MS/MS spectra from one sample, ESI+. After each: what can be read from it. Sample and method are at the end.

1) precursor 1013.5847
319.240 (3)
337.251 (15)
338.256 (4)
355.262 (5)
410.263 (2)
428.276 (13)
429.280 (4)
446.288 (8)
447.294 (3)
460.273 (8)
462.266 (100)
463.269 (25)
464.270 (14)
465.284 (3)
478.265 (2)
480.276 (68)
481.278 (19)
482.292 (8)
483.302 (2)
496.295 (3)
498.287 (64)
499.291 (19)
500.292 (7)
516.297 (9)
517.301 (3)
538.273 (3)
Best ion formula, uncertain: C52H89N2O13S2+. Another ion of the same compound would help confirm this. (p = 0.70). Observed at 4.2 min.

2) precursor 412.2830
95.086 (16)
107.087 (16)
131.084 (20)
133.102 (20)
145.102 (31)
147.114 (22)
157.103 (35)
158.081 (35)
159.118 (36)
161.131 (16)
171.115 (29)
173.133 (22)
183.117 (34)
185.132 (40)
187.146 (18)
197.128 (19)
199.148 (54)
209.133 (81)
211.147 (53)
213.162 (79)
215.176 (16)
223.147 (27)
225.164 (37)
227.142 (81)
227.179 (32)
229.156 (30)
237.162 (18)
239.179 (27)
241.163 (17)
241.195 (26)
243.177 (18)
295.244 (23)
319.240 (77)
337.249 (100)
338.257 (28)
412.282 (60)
Neutral losses: C2H5NO2 to 337.249. Ion C26H38NO3+, likely [M+H-2H2O]+ of C26H41NO5; structure open. (p = 0.88). Observed at 4.7 min.

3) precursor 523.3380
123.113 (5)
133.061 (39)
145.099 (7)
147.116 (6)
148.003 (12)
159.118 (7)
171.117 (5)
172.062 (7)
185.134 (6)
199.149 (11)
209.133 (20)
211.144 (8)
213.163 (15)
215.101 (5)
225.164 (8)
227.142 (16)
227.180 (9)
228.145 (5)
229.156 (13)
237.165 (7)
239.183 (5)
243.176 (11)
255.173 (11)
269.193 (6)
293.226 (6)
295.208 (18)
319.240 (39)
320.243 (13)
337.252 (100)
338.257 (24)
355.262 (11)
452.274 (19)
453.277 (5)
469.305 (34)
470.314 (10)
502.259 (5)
Neutral losses: 3 H2O to 469.305. Ion formula C28H47N2O7+; adduct and structure open. Observed at 4.3 min.

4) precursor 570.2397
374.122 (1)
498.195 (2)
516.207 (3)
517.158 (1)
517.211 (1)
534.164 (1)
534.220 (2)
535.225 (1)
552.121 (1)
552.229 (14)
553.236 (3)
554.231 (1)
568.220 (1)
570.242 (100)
Neutral losses: H2O to 552.229, 2 H2O to 534.220, 3 H2O to 516.207. Formula candidates: C34H37NO5P+, score 0.88. Observed at 3.5 min.

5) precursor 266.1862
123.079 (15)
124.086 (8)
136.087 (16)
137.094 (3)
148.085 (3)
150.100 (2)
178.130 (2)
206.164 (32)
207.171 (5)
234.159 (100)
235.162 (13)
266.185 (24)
Neutral losses: CH4O to 234.159, C2H4O2 to 206.164. Formula candidates: C14H24N3O2+, score 0.39. Observed at 4.2 min.

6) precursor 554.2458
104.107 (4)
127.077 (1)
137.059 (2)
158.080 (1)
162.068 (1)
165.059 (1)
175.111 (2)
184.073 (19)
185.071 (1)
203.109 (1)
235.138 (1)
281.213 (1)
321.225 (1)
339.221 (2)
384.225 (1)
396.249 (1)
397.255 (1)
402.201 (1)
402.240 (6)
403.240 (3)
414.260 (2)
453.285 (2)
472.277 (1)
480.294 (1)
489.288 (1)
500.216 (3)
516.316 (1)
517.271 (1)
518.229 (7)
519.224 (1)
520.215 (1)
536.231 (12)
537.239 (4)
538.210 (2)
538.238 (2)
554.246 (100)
Neutral losses: 3 H2O to 500.216. Small ions: 104.107 C5H14NO+. Possible markers: 104.107 (choline). Observed at 4.2 min.

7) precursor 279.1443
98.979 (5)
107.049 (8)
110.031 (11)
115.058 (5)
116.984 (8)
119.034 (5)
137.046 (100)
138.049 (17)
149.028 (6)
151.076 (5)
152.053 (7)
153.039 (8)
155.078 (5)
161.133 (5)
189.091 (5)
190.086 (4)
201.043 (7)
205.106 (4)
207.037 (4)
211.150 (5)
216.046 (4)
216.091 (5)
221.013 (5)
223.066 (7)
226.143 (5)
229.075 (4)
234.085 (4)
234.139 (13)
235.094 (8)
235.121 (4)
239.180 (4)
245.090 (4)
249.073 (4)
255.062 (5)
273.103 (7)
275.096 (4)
Best ion formula, uncertain: C13H19N4O3+. (p = 0.59). Observed at 3.6 min.

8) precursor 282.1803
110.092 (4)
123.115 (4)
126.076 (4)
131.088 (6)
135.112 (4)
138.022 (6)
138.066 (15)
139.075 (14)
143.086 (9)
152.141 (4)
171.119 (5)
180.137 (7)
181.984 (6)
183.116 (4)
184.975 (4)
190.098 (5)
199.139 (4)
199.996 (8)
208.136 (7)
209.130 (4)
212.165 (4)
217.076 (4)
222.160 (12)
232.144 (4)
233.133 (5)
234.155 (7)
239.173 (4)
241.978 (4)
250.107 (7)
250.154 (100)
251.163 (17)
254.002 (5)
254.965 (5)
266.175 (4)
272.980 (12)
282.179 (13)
Neutral losses: CH4O to 250.154, C2H4O2 to 222.160. Best ion formula, uncertain: C14H24N3O3+. (p = 0.54). Observed at 4.1 min.

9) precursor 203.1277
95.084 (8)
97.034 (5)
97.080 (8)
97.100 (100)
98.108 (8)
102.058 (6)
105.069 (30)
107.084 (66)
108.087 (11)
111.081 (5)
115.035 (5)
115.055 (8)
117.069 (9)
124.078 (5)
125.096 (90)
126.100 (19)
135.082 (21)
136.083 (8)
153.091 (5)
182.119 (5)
Ion C10H19O4+, likely [M+H]+ of C10H18O4; structure open. (p = 0.82). Observed at 4.2 min.
Possible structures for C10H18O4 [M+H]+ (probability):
COC(=O)CCCCCCCC(=O)O 0.06
8-acetyloxyoctanoic acid, CC(=O)OCCCCCCCC(=O)O (in silico) 0.04
other 0.90

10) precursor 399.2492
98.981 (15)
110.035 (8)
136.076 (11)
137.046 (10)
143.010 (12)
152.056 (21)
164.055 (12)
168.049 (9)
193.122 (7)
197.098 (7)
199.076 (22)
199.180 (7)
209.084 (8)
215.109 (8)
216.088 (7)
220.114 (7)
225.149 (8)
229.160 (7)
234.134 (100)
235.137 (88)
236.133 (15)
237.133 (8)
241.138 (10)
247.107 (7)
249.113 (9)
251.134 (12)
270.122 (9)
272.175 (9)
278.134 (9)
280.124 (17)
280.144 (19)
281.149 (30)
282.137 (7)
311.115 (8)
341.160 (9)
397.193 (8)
Best ion formula, uncertain: C18H40O7P+. Another ion of the same compound would help confirm this. Some main peaks are unassigned, so the spectrum may be mixed. Observed at 3.5 min.

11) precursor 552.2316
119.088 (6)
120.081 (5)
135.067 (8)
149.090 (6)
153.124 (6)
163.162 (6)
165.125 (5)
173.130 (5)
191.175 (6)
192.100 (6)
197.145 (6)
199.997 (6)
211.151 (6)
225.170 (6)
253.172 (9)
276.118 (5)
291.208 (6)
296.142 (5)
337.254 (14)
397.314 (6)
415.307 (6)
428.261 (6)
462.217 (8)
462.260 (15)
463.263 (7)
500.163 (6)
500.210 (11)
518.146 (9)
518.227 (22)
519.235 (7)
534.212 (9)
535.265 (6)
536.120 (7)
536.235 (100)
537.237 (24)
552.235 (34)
Small ions: 120.081 C8H10N+. Formula candidates: C25H40NNaO9P+, score 0.21. Observed at 3.7 min.

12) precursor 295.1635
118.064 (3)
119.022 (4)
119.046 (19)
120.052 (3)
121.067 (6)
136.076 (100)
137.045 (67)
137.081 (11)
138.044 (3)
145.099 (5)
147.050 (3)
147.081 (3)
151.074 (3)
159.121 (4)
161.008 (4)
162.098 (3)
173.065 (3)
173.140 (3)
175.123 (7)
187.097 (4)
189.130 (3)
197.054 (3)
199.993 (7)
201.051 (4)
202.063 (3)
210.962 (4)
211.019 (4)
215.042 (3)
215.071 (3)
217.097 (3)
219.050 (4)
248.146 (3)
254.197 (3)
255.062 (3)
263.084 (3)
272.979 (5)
Ion C15H23N2O4+, likely [M+H]+ of C15H22N2O4; structure open. Likely class: Carboxylic acids and derivatives. (p = 0.86). Observed at 3.5 min.

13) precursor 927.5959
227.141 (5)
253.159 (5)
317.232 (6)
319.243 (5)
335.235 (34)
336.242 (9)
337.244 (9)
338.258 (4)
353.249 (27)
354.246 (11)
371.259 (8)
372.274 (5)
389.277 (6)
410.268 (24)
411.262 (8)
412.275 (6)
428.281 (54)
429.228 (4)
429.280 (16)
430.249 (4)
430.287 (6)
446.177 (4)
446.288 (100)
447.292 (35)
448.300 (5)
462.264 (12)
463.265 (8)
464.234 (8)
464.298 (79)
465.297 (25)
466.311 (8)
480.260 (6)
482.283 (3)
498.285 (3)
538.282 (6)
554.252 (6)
Best ion formula, uncertain: C52H83N2O12+. Likely class: Steroids and steroid derivatives. (p = 0.86). Observed at 4.3 min.

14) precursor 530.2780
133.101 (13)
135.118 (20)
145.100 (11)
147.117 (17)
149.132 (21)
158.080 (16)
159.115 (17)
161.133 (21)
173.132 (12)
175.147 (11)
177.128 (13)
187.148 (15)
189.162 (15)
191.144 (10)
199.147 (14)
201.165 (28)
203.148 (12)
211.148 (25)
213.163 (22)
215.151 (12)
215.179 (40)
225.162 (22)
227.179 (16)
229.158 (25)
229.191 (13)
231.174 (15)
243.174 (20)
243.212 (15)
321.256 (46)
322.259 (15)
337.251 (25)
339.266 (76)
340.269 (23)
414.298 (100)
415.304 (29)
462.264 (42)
[M+H]+ of C26H43NO8S; best candidate, uncertain: glycodeoxycholic acid 3-sulfate, CC(CCC(=O)NCC(=O)O)C1CCC2C3CCC4CC(OS(=O)(=O)O)CCC4(C)C3CC(O)C12C. Likely class: Steroids and steroid derivatives. (p = 0.55). Observed at 4.3 min.
Possible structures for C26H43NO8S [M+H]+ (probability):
glycodeoxycholic acid 3-sulfate, CC(CCC(=O)NCC(=O)O)C1CCC2C3CCC4CC(OS(=O)(=O)O)CCC4(C)C3CC(O)C12C 0.55
CC(CCC(=O)NCC(=O)O)C1CCC2C3C(O)CC4CC(OS(=O)(=O)O)CCC4(C)C3CCC12C 0.09
glycochenodeoxycholic acid 7-sulfate, CC(CCC(=O)NCC(=O)O)C1CCC2C3C(OS(=O)(=O)O)CC4CC(O)CCC4(C)C3CCC12C 0.05
other 0.31

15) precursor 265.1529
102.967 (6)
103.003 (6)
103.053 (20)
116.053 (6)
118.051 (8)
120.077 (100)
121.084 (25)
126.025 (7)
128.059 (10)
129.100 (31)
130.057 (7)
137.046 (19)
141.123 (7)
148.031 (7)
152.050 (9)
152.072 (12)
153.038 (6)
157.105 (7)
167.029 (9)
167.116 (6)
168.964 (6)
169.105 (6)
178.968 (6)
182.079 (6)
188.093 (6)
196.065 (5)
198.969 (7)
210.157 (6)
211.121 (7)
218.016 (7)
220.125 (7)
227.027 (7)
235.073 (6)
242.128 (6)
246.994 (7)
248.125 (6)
Best ion formula, uncertain: C14H21N2O3+. (p = 0.54). Observed at 3.5 min.
Possible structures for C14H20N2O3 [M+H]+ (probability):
Phenylalanylvaline, CC(C)C(NC(=O)C(N)Cc1ccccc1)C(=O)O 0.15
other 0.85

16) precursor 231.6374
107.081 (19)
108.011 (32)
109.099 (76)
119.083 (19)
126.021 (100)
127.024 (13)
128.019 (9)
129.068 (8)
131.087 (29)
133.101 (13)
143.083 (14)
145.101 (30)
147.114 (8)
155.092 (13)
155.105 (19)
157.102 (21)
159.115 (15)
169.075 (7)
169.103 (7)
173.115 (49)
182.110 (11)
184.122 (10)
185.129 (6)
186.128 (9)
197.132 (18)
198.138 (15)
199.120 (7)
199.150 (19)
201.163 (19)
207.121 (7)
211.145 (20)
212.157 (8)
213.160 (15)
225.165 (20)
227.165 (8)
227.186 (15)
Unassigned. Observed at 3.8 min.

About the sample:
Source given for the study: animalia
Mass spectrometer: maXis
Preparation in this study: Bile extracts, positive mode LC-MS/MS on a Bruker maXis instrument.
Method: positive mode LC-MS/MS, maXis
Material: bile
Dataset: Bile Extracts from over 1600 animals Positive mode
Tags: Bile Acids, Animals, Bile Salts
Repository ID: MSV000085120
